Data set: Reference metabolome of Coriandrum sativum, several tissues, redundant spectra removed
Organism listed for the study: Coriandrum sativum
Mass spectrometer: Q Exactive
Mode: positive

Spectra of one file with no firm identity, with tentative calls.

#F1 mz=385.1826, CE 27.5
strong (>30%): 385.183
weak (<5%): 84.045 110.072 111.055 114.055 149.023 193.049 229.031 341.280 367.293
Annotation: By mass alone: 114.055 C5H8NO2+, 111.055 C5H7N2O+, 110.072 C5H8N3+, 84.045 C4H6NO+. Possible markers: 110.072 (histidine immonium), 84.045 (glutamate or glutamine fragment). No formula scored well. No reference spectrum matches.

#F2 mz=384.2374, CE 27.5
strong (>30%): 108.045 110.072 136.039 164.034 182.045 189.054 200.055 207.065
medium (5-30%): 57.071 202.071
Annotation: Tentative composition C20H34NO6+.
Annotated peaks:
  207.065 C11H11O4+ loss of C9H23NO2
  202.071 C8H12NO5+ loss of C12H22O
  200.055 C8H10NO5+ loss of C12H24O
  189.054 C11H9O3+ loss of C9H25NO3
  182.045 C8H8NO4+
  164.034 C8H6NO3+
  136.039 C7H6NO2+
  108.045 C6H6NO+
  57.071 C4H9+

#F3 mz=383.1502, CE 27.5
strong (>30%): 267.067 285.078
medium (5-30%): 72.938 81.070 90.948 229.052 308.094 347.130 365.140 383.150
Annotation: Reads as iron adduct ion (FeC18H31O5+).

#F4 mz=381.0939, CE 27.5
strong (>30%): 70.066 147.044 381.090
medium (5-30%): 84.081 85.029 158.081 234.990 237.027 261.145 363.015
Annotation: By mass alone: 85.029 C4H5O2+, 84.081 C5H10N+, 70.066 C4H8N+. Possible markers: 84.081 (lysine or pipecolate immonium), 70.066 (proline immonium). No formula scored well. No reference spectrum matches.

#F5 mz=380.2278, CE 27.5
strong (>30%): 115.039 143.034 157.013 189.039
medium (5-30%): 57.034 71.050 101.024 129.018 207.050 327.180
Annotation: Tentative composition C17H34NO8+.
Annotated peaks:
  327.180 C17H27O6+ loss of 2 H2O + NH3
  207.050 C7H11O7+ loss of C10H23NO
  189.039 C7H9O6+ loss of C10H25NO2
  157.013 C6H5O5+
  143.034 C6H7O4+
  129.018 C5H5O4+
  115.039 C5H7O3+
  101.024 C4H5O3+
  71.050 C4H7O+
  57.034 C3H5O+

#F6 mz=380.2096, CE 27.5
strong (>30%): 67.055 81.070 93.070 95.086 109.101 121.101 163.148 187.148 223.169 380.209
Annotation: Tentative composition C17H34NO6S+.
Annotated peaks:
  380.209 C17H34NO6S+ (precursor)
  223.169 C14H23O2+ loss of C3H11NO4S
  187.148 C14H19+ loss of C3H15NO6S
  163.148 C12H19+
  121.101 C9H13+
  109.101 C8H13+
  95.086 C7H11+
  93.070 C7H9+
  81.070 C6H9+
  67.055 C5H7+

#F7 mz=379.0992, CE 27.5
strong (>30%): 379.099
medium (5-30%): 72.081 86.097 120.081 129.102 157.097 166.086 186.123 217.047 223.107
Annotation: Precursor loses C6H10O5 to 217.047. By mass alone: 129.102 C6H13N2O+, 120.081 C8H10N+, 86.097 C5H12N+, 72.081 C4H10N+. Possible markers: 120.081 (phenylalanine immonium), 86.097 (leucine or isoleucine immonium). Candidate ion formulas, none certain: C14H15N6O7+ (score 0.39, explains 90%). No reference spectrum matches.

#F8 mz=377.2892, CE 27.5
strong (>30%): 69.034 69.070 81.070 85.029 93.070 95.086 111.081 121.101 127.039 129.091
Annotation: By mass alone: 129.091 C7H13O2+, 127.039 C6H7O3+, 121.101 C9H13+, 111.081 C7H11O+, 95.086 C7H11+, 93.070 C7H9+, 85.029 C4H5O2+, 81.070 C6H9+, 69.070 C5H9+, 69.034 C4H5O+. No formula scored well. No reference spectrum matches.

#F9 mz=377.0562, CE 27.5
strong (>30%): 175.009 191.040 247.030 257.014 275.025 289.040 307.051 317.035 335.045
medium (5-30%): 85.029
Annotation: Precursor loses C2H4O2 to 317.035. By mass alone: 85.029 C4H5O2+. Candidate ion formulas, none certain: C18H14N2NaO4S+ (score 0.11, explains 96%). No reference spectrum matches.

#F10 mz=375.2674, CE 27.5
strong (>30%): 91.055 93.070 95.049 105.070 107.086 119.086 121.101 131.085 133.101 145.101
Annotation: Tentative composition C27H35O+.
Candidates, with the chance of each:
  3-hydroxy-10'-apo-alpha-carotenal, CC(C=CC=O)=CC=CC=C(C)C=CC=C(C)C=CC1C(C)=CC(O)CC1(C)C as [M+H-H2O]+, p=0.13
  CC(C=CC=O)=CC=CC=C(C)C=CC=C(C)C=CC1C(C)=CC=CC1(C)C as [M+H]+ (in silico), p=0.09
  something else, p=0.78
Annotated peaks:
  145.101 C11H13+
  133.101 C10H13+
  131.085 C10H11+
  121.101 C9H13+
  119.086 C9H11+
  107.086 C8H11+
  105.070 C8H9+
  95.049 C6H7O+
  93.070 C7H9+
  91.055 C7H7+

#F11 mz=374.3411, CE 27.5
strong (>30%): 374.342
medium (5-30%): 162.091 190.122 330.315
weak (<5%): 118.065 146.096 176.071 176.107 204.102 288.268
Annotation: Tentative composition C25H44NO+.
Annotated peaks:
  374.342 C25H44NO+ (precursor)
  330.315 C23H40N+ loss of C2H4O
  288.268 C20H34N+ loss of C5H10O
  190.122 C12H16NO+ loss of C13H28
  176.107 C11H14NO+ loss of C14H30
  162.091 C10H12NO+
  146.096 C10H12N+
  118.065 C8H8N+

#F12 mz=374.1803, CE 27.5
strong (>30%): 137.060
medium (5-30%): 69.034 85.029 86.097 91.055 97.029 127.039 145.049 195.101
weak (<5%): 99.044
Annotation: [M+NH4]+ of C17H24O8; a weak lead is Zingerone I(2)-glucopyranoside, COc1cc(CCC(C)=O)ccc1OC1OC(CO)C(O)C(O)C1O or something close to it.
Candidates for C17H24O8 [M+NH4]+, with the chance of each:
  Zingerone I(2)-glucopyranoside, COc1cc(CCC(C)=O)ccc1OC1OC(CO)C(O)C(O)C1O, p=0.64
  something else, p=0.36
Annotated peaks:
  195.101 C11H15O3+ loss of C6H13NO5
  145.049 C6H9O4+
  137.060 C8H9O2+
  127.039 C6H7O3+
  99.044 C5H7O2+
  97.029 C5H5O2+
  91.055 C7H7+
  85.029 C4H5O2+
  69.034 C4H5O+

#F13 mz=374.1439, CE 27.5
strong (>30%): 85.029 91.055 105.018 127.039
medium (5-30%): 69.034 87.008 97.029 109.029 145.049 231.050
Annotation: [M+NH4]+ of C16H20O9; a weak lead is O=C(O)CC(=O)OCC1OC(OCc2ccccc2)C(O)C(O)C1O or something close to it. Likely class: Organooxygen compounds.
Candidates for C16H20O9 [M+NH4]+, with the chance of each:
  O=C(O)CC(=O)OCC1OC(OCc2ccccc2)C(O)C(O)C1O, p=0.56
  something else, p=0.44
Annotated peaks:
  231.050 C9H11O7+ loss of C7H13NO2
  145.049 C6H9O4+
  127.039 C6H7O3+
  109.029 C6H5O2+
  105.018 C3H5O4+
  97.029 C5H5O2+
  91.055 C7H7+
  87.008 C3H3O3+
  85.029 C4H5O2+
  69.034 C4H5O+

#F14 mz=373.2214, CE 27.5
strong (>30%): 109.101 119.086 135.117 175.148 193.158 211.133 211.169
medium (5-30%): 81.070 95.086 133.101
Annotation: Likely formula C19H32O7 ([M+H]+, ion C19H33O7+).
Candidates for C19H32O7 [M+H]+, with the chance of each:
  CC1=CC(=O)CC(C)(C)C1CCC(C)OC1OC(CO)C(O)C(O)C1O, p=0.12
  something else, p=0.88
Annotated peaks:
  211.169 C13H23O2+ loss of C6H10O5
  211.133 C12H19O3+ loss of C7H14O4
  193.158 C13H21O+ loss of C6H12O6
  175.148 C13H19+ loss of C6H14O7
  135.117 C10H15+
  133.101 C10H13+
  119.086 C9H11+
  109.101 C8H13+
  95.086 C7H11+
  81.070 C6H9+

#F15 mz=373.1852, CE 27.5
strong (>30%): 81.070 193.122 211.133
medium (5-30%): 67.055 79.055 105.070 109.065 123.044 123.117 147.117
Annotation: Likely formula C18H28O8 ([M+H]+, ion C18H29O8+).
Candidates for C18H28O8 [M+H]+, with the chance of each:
  CCC=CCC1C(=O)CCC1CC(=O)OC1OC(CO)C(O)C(O)C1O, p=0.20
  CC(CCC1OC(=O)C2=CCCCC21)OC1OC(CO)C(O)C(O)C1O, p=0.08
  CC1(C)CC(=O)C=C2CC(O)(OC3OC(CO)C(O)C(O)C3O)CCC21, p=0.07
  something else, p=0.65
Annotated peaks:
  211.133 C12H19O3+ loss of C6H10O5
  193.122 C12H17O2+ loss of C6H12O6
  147.117 C11H15+
  123.117 C9H15+
  123.044 C7H7O2+
  109.065 C7H9O+
  105.070 C8H9+
  81.070 C6H9+
  79.055 C6H7+
  67.055 C5H7+

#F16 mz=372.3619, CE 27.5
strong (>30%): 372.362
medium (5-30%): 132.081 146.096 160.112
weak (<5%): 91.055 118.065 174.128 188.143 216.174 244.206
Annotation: Likely formula C26H45N ([M+H]+, ion C26H46N+).
Annotated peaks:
  372.362 C26H46N+ (precursor)
  244.206 C17H26N+ loss of C9H20
  188.143 C13H18N+ loss of C13H28
  174.128 C12H16N+ loss of C14H30
  160.112 C11H14N+
  146.096 C10H12N+
  132.081 C9H10N+
  118.065 C8H8N+
  91.055 C7H7+

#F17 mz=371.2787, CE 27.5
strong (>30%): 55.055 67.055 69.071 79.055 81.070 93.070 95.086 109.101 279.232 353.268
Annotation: Likely formula C21H38O5 ([M+H]+, ion C21H39O5+).
Annotated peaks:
  353.268 C21H37O4+ loss of H2O
  279.232 C18H31O2+ loss of C3H8O3
  109.101 C8H13+
  95.086 C7H11+
  93.070 C7H9+
  81.070 C6H9+
  79.055 C6H7+
  69.071 C5H9+
  67.055 C5H7+
  55.055 C4H7+

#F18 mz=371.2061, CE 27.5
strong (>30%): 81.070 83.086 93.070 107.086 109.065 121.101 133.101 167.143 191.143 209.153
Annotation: Precursor loses C6H10O5 to 209.153, C6H12O6 to 191.143. By mass alone: 133.101 C10H13+, 121.101 C9H13+, 109.065 C7H9O+, 107.086 C8H11+, 93.070 C7H9+, 83.086 C6H11+, 81.070 C6H9+. No formula scored well. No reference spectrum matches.

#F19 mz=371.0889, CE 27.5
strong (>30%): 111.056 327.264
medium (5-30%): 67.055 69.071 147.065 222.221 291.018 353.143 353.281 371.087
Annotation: By mass alone: 111.056 C5H7N2O+, 69.071 C5H9+, 67.055 C5H7+. No formula scored well. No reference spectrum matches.

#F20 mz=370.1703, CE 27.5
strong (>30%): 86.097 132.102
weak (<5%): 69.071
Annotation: By mass alone: 132.102 C6H14NO2+, 86.097 C5H12N+. Possible markers: 86.097 (leucine or isoleucine immonium). Candidate ion formulas, none certain: C14H28NO10+ (score 0.88, explains 87%). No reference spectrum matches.

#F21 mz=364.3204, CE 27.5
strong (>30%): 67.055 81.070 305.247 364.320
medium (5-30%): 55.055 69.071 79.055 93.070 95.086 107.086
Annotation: Likely formula C23H42NO2 ([M]+, ion C23H42NO2+). Likely class: Organonitrogen compounds.
Annotated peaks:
  364.320 C23H42NO2+ (precursor)
  305.247 C20H33O2+ loss of C3H9N
  107.086 C8H11+
  95.086 C7H11+
  93.070 C7H9+
  81.070 C6H9+
  79.055 C6H7+
  69.071 C5H9+
  67.055 C5H7+
  55.055 C4H7+

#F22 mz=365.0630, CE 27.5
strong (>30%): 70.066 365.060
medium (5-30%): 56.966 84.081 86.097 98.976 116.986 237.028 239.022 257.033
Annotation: Reads as calcium adduct ion (CaC11H19NO10+).

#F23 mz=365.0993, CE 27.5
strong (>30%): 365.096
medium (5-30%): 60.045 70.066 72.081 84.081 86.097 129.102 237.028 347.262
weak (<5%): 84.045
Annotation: By mass alone: 129.102 C6H13N2O+, 86.097 C5H12N+, 84.081 C5H10N+, 84.045 C4H6NO+, 72.081 C4H10N+, 70.066 C4H8N+. Possible markers: 86.097 (leucine or isoleucine immonium), 84.081 (lysine or pipecolate immonium), 84.045 (glutamate or glutamine fragment). No formula scored well. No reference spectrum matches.

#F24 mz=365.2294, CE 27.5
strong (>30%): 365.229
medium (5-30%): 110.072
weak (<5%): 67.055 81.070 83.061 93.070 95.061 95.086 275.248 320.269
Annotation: By mass alone: 110.072 C5H8N3+, 95.086 C7H11+, 95.061 C5H7N2+, 93.070 C7H9+, 83.061 C4H7N2+, 81.070 C6H9+. Possible markers: 110.072 (histidine immonium). No formula scored well. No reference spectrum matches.

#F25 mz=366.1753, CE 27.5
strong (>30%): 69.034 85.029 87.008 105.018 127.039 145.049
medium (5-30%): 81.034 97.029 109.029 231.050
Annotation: [M+NH4]+ of C15H24O9; a weak lead is CCC=CCCOC1OC(COC(=O)CC(=O)O)C(O)C(O)C1O or something close to it.
Candidates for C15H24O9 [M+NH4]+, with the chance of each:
  CCC=CCCOC1OC(COC(=O)CC(=O)O)C(O)C(O)C1O, p=0.43
  something else, p=0.57
Annotated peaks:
  145.049 C6H9O4+
  127.039 C6H7O3+
  109.029 C6H5O2+
  105.018 C3H5O4+
  97.029 C5H5O2+
  87.008 C3H3O3+
  85.029 C4H5O2+
  81.034 C5H5O+
  69.034 C4H5O+

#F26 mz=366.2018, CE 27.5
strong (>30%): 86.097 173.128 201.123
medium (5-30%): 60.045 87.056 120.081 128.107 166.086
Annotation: [M+H]+ of C18H27N3O5; a weak lead is Ser-Leu-Phe, CC(C)CC(NC(=O)C(N)CO)C(=O)NC(Cc1ccccc1)C(=O)O or something close to it. Likely class: Polypeptides.
Candidates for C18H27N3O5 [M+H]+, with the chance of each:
  Ser-Leu-Phe, CC(C)CC(NC(=O)C(N)CO)C(=O)NC(Cc1ccccc1)C(=O)O, p=0.26
  Ser-Ile-Phe, CCC(C)C(NC(=O)C(N)CO)C(=O)NC(Cc1ccccc1)C(=O)O, p=0.07
  something else, p=0.67
Annotated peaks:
  201.123 C9H17N2O3+ loss of C9H11NO2
  173.128 C8H17N2O2+ loss of C10H11NO3
  166.086 C9H12NO2+
  128.107 C7H14NO+
  120.081 C8H10N+
  87.056 C3H7N2O+
  86.097 C5H12N+
  60.045 C2H6NO+

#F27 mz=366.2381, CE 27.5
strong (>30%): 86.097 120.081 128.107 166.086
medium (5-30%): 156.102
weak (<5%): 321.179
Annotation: Tentative composition C19H32N3O4+.
Annotated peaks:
  166.086 C9H12NO2+
  156.102 C8H14NO2+
  128.107 C7H14NO+
  120.081 C8H10N+
  86.097 C5H12N+

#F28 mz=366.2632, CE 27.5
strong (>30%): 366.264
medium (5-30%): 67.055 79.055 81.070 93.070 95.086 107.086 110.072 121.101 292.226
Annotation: By mass alone: 121.101 C9H13+, 110.072 C5H8N3+, 107.086 C8H11+, 95.086 C7H11+, 93.070 C7H9+, 81.070 C6H9+, 79.055 C6H7+, 67.055 C5H7+. Possible markers: 110.072 (histidine immonium). No formula scored well. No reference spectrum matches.

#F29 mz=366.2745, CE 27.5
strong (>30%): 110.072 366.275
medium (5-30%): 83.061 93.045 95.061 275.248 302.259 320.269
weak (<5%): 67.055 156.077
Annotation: [M+H]+ of C20H35N3O3; probably C14:0 N-Acyl Histidine, CCCCCCCCCCCCCC(=O)NC(Cc1cnc[nH]1)C(=O)O or a near isomer.
Candidates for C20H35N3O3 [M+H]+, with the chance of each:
  C14:0 N-Acyl Histidine, CCCCCCCCCCCCCC(=O)NC(Cc1cnc[nH]1)C(=O)O, p=0.21
  something else, p=0.79
Annotated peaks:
  366.275 C20H36N3O3+ (precursor)
  320.269 C19H34N3O+ loss of CH2O2
  302.259 C19H32N3+ loss of CH2O2 + H2O
  275.248 C18H31N2+ loss of C2H5NO3
  156.077 C6H10N3O2+
  110.072 C5H8N3+
  95.061 C5H7N2+
  93.045 C5H5N2+
  83.061 C4H7N2+
  67.055 C5H7+

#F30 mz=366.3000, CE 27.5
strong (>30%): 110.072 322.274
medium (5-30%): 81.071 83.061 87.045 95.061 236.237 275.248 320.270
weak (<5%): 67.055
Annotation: By mass alone: 110.072 C5H8N3+, 95.061 C5H7N2+, 87.045 C4H7O2+, 83.061 C4H7N2+, 81.071 C6H9+. Possible markers: 110.072 (histidine immonium). No formula scored well. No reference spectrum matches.

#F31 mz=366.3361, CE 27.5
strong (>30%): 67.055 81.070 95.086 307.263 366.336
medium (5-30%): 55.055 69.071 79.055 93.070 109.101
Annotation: A weak lead: FA 18:2 ester of choline, C23H44NO2, [M]+.
Annotated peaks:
  366.336 C23H44NO2+ (precursor)
  307.263 C20H35O2+ loss of C3H9N
  109.101 C8H13+
  95.086 C7H11+
  93.070 C7H9+
  81.070 C6H9+
  79.055 C6H7+
  69.071 C5H9+
  67.055 C5H7+
  55.055 C4H7+

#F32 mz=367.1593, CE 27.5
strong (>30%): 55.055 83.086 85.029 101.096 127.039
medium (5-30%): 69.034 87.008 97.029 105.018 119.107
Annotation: By mass alone: 127.039 C6H7O3+, 119.107 C6H15O2+, 105.018 C3H5O4+, 101.096 C6H13O+, 97.029 C5H5O2+, 87.008 C3H3O3+, 85.029 C4H5O2+, 83.086 C6H11+, 69.034 C4H5O+. No formula scored well. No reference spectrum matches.

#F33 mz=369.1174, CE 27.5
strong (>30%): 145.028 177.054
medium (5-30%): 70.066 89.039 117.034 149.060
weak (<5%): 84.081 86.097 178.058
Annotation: Tentatively 3-O-Feruloylquinic acid, COc1cc(C=CC(=O)OC2CC(O)(C(=O)O)CC(O)C2O)ccc1O (C17H20O9, [M+H]+).
Candidates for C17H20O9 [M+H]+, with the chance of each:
  3-O-Feruloylquinic acid, COc1cc(C=CC(=O)OC2CC(O)(C(=O)O)CC(O)C2O)ccc1O, p=0.66
  COc1ccc(C=CC(=O)OC2CC(O)(C(=O)O)CC(O)C2O)cc1O, p=0.08
  4-Feruloylquinic acid, COc1cc(C=CC(=O)OC2C(O)CC(O)(C(=O)O)CC2O)ccc1O, p=0.04
  something else, p=0.22
Annotated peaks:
  177.054 C10H9O3+ loss of C7H12O6
  149.060 C9H9O2+
  145.028 C9H5O2+
  117.034 C8H5O+
  89.039 C7H5+
